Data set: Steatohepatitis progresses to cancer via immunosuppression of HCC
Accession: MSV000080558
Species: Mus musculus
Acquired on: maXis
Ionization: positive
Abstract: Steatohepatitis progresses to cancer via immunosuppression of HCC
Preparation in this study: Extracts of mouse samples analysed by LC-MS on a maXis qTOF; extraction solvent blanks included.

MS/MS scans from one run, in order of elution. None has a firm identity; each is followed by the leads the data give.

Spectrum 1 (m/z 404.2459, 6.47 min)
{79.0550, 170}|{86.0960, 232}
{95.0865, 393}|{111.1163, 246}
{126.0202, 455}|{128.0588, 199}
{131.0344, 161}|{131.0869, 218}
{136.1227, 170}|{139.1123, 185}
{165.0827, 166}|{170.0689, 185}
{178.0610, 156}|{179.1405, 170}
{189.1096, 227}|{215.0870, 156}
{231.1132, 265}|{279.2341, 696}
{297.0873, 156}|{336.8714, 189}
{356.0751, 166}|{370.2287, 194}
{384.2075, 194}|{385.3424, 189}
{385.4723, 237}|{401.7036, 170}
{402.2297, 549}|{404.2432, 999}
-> Tentative composition C20H38NO5S+. A better scan would help confirm this.

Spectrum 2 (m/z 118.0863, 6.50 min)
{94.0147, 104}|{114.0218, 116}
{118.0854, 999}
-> The ion is C5H12NO2+. A better scan would help confirm this.

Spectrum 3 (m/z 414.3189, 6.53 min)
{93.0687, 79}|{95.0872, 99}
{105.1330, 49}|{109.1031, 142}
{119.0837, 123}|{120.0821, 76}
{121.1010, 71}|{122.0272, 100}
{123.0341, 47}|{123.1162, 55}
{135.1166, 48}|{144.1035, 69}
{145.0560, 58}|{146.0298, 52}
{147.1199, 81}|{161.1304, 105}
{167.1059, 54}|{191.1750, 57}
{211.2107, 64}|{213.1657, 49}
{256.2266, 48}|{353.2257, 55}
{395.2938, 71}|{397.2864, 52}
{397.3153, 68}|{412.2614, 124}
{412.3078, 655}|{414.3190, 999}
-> The ion is C23H44NO5+. A better scan would help confirm this.
